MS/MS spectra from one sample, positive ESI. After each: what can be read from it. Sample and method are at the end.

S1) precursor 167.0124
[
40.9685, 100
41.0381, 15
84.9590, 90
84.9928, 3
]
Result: Reads as inorganic or metal-containing ion. Estimated probability 0.80. It comes off at 3.9 min.

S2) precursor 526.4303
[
45.0320, 8
89.0592, 3
97.1014, 3
133.0862, 2
143.1048, 4
177.1102, 4
195.1224, 4 (C8H19O5+)
221.1385, 3
325.1511, 2
326.0641, 3
327.2003, 85 (C14H31O8+ (loss of C13H29N))
327.2661, 2
440.9837, 3
509.4029, 11 (C27H57O8+ (loss of NH3))
510.4058, 2
526.4301, 100 (C27H60NO8+ precursor)
]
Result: Tentative composition C27H60NO8+. Estimated probability 0.63. It comes off at 4.0 min.
Chance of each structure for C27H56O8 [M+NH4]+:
0.06 CCCCCCCCCCCC(C)OCCOCCOCCOCCOCCOCCOCCO (in silico)
0.05 CCCCCCCCCCCCCOCCOCCOCCOCCOCCOCCOCCO
0.04 CCCCC(CCCC)(CCCC)OCCOCCOCCOCCOCCOCCOCCO
0.85 something else

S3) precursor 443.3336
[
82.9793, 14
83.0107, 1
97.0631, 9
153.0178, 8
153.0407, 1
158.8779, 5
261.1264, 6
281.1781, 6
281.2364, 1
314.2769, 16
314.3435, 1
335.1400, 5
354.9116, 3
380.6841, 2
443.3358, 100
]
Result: Composition C23H48NaO6+; not identified further. Another ion of the same compound would help confirm this. It comes off at 4.0 min.

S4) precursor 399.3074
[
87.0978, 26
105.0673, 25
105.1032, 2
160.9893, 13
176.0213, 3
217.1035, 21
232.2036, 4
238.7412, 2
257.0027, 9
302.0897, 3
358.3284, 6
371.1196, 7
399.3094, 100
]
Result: Tentative composition C21H44NaO5+. Another ion of the same compound would help confirm this. It comes off at 4.1 min.

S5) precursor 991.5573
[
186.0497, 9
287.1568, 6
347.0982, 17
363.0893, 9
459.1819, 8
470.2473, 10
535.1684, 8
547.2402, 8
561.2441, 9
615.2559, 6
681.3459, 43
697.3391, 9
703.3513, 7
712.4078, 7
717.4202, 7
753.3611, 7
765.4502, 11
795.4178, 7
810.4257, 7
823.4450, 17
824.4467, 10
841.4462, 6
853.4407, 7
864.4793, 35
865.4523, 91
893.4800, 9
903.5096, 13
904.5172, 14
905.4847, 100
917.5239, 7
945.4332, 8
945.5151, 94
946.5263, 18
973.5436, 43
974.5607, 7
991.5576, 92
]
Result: Neutral losses: H2O to 973.5436, C2H6O to 945.5151. No formula scored well. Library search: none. It comes off at 4.2 min.

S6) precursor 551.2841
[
43.0171, 4 (C2H3O+)
57.0692, 13 (C4H9+)
109.1005, 4
127.1109, 45 (C8H15O+)
143.0851, 60 (C11H11+)
160.0878, 9
161.0960, 45 (C11H13O+)
171.0803, 6 (C12H11O+)
173.0943, 5 (C12H13O+)
185.0953, 7 (C13H13O+)
187.0748, 4 (C12H11O2+)
189.0900, 45 (C12H13O2+)
199.0739, 22 (C13H11O2+)
205.0851, 24 (C12H13O3+)
213.0899, 10 (C14H13O2+)
215.1050, 14 (C14H15O2+)
217.0852, 53 (C13H13O3+)
231.1008, 61 (C14H15O3+)
233.0802, 10 (C13H13O4+)
233.1156, 6 (C14H17O3+)
241.0860, 6 (C15H13O3+)
249.1112, 11 (C14H17O4+)
251.0904, 12 (C13H15O5+)
259.0959, 49 (C15H15O4+)
259.1268, 11
275.1249, 5
277.1065, 100 (C15H17O5+)
287.1992, 9 (C19H27O2+)
319.1536, 28 (C18H23O5+)
347.1488, 40 (C19H23O6+)
365.1589, 34 (C19H25O7+ (loss of C10H18O3))
377.1963, 24 (C21H29O6+ (loss of C8H14O4))
403.2110, 5 (C23H31O6+ (loss of C6H12O4))
491.2638, 89 (C27H39O8+ (loss of C2H4O2))
492.2642, 5
551.2819, 5 (C29H43O10+ precursor)
]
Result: Tentative composition C29H43O10+. Estimated probability 0.78. It comes off at 4.3 min.

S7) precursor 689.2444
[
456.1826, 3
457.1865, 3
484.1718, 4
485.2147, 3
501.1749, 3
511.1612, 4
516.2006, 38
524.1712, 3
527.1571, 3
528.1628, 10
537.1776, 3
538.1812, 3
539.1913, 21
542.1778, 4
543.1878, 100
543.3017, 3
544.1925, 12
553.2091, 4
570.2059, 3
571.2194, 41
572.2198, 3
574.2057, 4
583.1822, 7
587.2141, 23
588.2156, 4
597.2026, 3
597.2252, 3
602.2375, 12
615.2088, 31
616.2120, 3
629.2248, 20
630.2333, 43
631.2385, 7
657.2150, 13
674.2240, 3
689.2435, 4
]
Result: Neutral losses: CH4O to 657.2150, C2H4O2 to 629.2248, C6H10O4 to 543.1878. Tentative formulas, best first: C34H41O15+ (100% of fragment height). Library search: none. It comes off at 4.4 min.

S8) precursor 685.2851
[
256.9589, 5
277.1705, 7 (C19H21N2+)
344.1995, 3
399.1146, 3
401.4671, 6
404.1401, 5 (C26H18N3O2+)
433.1978, 2
443.2786, 7
470.0778, 2
474.2001, 4 (C27H28N3O5+)
474.2303, 6
506.1892, 4 (C27H28N3O7+ (loss of C10H13NO2))
539.2254, 2
566.2476, 7 (C30H36N3O8+ (loss of C7H5NO))
575.2225, 5 (C33H35O9+ (loss of C4H6N4))
580.2712, 5 (C36H38NO6+ (loss of CH3N3O3))
597.2698, 4 (C34H37N4O6+ (loss of C3H4O3))
598.2402, 2 (C35H36NO8+ (loss of C2H5N3O))
598.2748, 3
599.1124, 2
607.2478, 2
610.2367, 3
621.2585, 3
625.2615, 10 (C35H37N4O7+ (loss of C2H4O2))
626.2684, 10
626.6220, 2
627.2770, 3 (C35H39N4O7+ (loss of C2H2O2))
635.2490, 25 (C36H35N4O7+ (loss of CH6O2))
641.2225, 4 (C34H33N4O9+ (loss of C3H8))
653.2601, 35 (C36H37N4O8+ (loss of CH4O))
653.9609, 3
654.5270, 2
657.2889, 8 (C36H41N4O8+ (loss of CO))
667.2693, 15 (C37H39N4O8+ (loss of H2O))
668.2860, 3
685.2860, 100 (C37H41N4O9+ precursor)
]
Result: Tentative composition C37H41N4O9+. A better scan would help confirm this. Estimated probability 0.75. It comes off at 4.4 min.

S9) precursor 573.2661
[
43.0167, 4 (C2H3O+)
43.0531, 5 (C3H7+)
55.0543, 12 (C4H7+)
57.0319, 7
57.0686, 20 (C4H9+)
83.0484, 100 (C5H7O+)
83.0926, 4
109.0998, 7 (C8H13+)
119.0499, 3
125.0228, 4
127.1104, 13 (C8H15O+)
137.0573, 9 (C6H10NaO2+)
177.0545, 4 (C10H9O3+)
191.0707, 7 (C11H11O3+)
203.0673, 4
210.0847, 3
219.0628, 4 (C10H12NaO4+)
219.1028, 4
221.0462, 3
237.1452, 10 (C12H22NaO3+)
249.0437, 3
289.1749, 2
473.2111, 2
]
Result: Likely Neohelmanthicin B, CC=C(C)C(=O)OC(c1cc(OC)c2c(c1)OCO2)C(C)OC(=O)C(C)(O)C(C)OC(=O)CCCCCCC (C29H42O10, [M+Na]+). Estimated probability 0.75. It comes off at 4.5 min.
Chance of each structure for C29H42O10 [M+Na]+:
0.75 Neohelmanthicin B, CC=C(C)C(=O)OC(c1cc(OC)c2c(c1)OCO2)C(C)OC(=O)C(C)(O)C(C)OC(=O)CCCCCCC
0.25 something else

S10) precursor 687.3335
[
43.0172, 19 (C2H3O+)
57.0691, 30 (C4H9+)
81.0692, 19 (C6H9+)
83.0485, 15 (C5H7O+)
125.0590, 8 (C7H9O2+)
142.0775, 7
143.0853, 35 (C11H11+)
145.0997, 7 (C11H13+)
161.0956, 35 (C11H13O+)
170.0721, 10 (C12H10O+•)
171.0809, 39 (C12H11O+)
188.0830, 16 (C12H12O2+•)
189.0901, 100 (C12H13O2+)
193.0626, 9 (C12H10NaO+)
199.0726, 12 (C11H12NaO2+)
205.0861, 8 (C12H13O3+)
207.0984, 7 (C10H16NaO3+)
211.0719, 15 (C12H12NaO2+)
213.0906, 43 (C14H13O2+)
215.1052, 13
231.1005, 46 (C14H15O3+)
232.1033, 7
233.1177, 7 (C14H17O3+)
237.0868, 15 (C14H14NaO2+)
249.1116, 28 (C14H17O4+)
251.0900, 22
253.0817, 34 (C14H14NaO3+)
275.1276, 7 (C16H19O4+)
355.1513, 9
383.1418, 9
387.1376, 10 (C19H24NaO7+)
391.2077, 7
401.1544, 12 (C20H26NaO7+)
452.2259, 7
462.1760, 7
527.2623, 10
]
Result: Tentative composition C35H52NaO12+. A better scan would help confirm this. Estimated probability 0.72. It comes off at 4.5 min.

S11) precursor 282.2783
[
43.0170, 11 (C2H3O+)
57.0694, 11 (C4H9+)
69.0694, 14 (C5H9+)
71.0856, 14 (C5H11+)
81.0691, 6 (C6H9+)
85.0992, 9
86.0569, 5
95.0866, 8
95.1107, 1
97.0999, 3 (C7H13+ (loss of C11H23NO))
107.0844, 3 (C8H11+ (loss of C10H25NO))
109.0981, 6
111.0798, 10 (C7H11O+ (loss of C11H25N))
115.0935, 8
128.1047, 3
135.1138, 8
139.1084, 16
149.1317, 11 (C11H17+ (loss of C7H19NO))
151.1470, 14 (C11H19+ (loss of C7H17NO))
153.1260, 12 (C10H17O+ (loss of C8H19N))
153.1889, 1
167.1432, 7 (C11H19O+ (loss of C7H17N))
167.1790, 3 (C12H23+ (loss of C6H13NO))
167.2035, 1
170.1526, 4 (C10H20NO+ (loss of C8H16))
177.1622, 9
179.1759, 3
198.2206, 7 (C13H28N+ (loss of C5H8O))
222.9408, 5
222.9649, 1
242.2809, 11
247.2406, 38 (C18H31+ (loss of H2O + NH3))
247.3001, 2
265.2520, 24 (C18H33O+ (loss of NH3))
266.1849, 1
282.2782, 100 (C18H36NO+ precursor)
]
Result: A weak lead: FA 18:1 amide, C18H35NO, [M+H]+. Estimated probability 0.54. It comes off at 4.5 min.

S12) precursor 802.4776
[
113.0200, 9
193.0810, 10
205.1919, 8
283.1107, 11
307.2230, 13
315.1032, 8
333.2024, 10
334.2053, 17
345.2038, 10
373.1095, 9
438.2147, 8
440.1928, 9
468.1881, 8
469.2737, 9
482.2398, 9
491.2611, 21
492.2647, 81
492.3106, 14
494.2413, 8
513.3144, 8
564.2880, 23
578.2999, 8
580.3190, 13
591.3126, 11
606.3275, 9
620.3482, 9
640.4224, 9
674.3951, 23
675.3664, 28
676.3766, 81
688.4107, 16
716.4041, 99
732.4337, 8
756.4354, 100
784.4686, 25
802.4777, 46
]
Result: Neutral losses: H2O to 784.4686, C2H6O to 756.4354. No formula scored well. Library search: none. It comes off at 4.6 min.

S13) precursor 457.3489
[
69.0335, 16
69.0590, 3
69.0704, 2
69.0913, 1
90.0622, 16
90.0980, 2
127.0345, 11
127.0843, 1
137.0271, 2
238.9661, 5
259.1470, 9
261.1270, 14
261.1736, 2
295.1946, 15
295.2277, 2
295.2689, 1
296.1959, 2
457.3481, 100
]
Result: Tentative composition C24H50NaO6+. Another ion of the same compound would help confirm this. It comes off at 4.6 min.

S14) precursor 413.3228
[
55.0177, 51 (C3H3O+)
55.0514, 3
90.0640, 35
98.9746, 42
123.1067, 13
133.0984, 28
133.1595, 2
217.1043, 41 (C8H18NaO5+ (loss of C14H28))
413.3231, 100 (C22H46NaO5+ precursor)
]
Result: C22H46NaO5+; most likely C22H46O5 as [M+Na]+. No structure assigned. A better scan would help confirm this. Estimated probability 0.71. It comes off at 4.6 min.
Chance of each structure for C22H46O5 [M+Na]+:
0.30 2-[2-[2-(2-tetradecoxyethoxy)ethoxy]ethoxy]ethanol, CCCCCCCCCCCCCCOCCOCCOCCOCCO
0.70 something else

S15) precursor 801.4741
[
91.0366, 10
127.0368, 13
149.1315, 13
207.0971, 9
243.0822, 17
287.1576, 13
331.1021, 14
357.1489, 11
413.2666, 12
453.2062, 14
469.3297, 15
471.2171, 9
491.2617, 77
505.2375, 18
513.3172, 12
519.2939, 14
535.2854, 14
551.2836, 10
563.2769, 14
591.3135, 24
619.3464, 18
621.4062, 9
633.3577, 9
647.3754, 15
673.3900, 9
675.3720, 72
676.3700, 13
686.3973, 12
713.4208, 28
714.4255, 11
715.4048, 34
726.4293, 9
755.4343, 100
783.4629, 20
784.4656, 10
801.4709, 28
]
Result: Neutral losses: H2O to 783.4629, C2H6O to 755.4343. No formula scored well. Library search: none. It comes off at 4.6 min.

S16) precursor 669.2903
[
236.1277, 5 (C13H18NO3+)
239.1490, 6
247.1246, 7
334.1868, 5 (C15H28NO7+)
449.1728, 5
457.2009, 9
467.1873, 6 (C30H27O5+)
487.1756, 5 (C29H27O7+ (loss of C8H14N4O))
489.2245, 7
490.2011, 5 (C32H28NO4+ (loss of C5H13N3O4))
491.2077, 8
494.1799, 6 (C27H28NO8+ (loss of C10H13N3))
499.2108, 50 (C31H31O6+ (loss of C6H10N4O2))
500.2115, 6
501.1964, 16 (C24H29N4O8+ (loss of C13H12))
502.1927, 11 (C28H28N3O6+ (loss of C9H13NO2))
503.2120, 6
511.2079, 7
513.1931, 13
515.2431, 5
516.2115, 5
517.2224, 14
527.2076, 63
529.2166, 11 (C32H33O7+ (loss of C5H8N4O))
531.2383, 15
533.2155, 7
543.1937, 5 (C34H27N2O5+ (loss of C3H14N2O3))
543.2383, 56
545.2175, 45 (C32H33O8+ (loss of C5H8N4))
549.2430, 6 (C32H37O8+ (loss of C5H4N4))
555.2018, 6
559.2324, 21
577.2385, 7
587.2285, 100 (C35H31N4O5+ (loss of C2H10O3))
588.2281, 7 (C32H34N3O8+ (loss of C5H7N))
619.2502, 11 (C36H35N4O6+ (loss of CH6O2))
]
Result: C37H41N4O8+; most likely C37H40N4O8 as [M+H]+. No structure assigned. Estimated probability 0.78. It comes off at 4.8 min.

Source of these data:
Sample origin: Thapsia garganica
Preparation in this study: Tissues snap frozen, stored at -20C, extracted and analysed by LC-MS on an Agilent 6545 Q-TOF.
Dataset: Thapsia Chemical Defense
Tags: Thapsia, Chemical defense, Thapsigargin, Nortrilobolide
Accession: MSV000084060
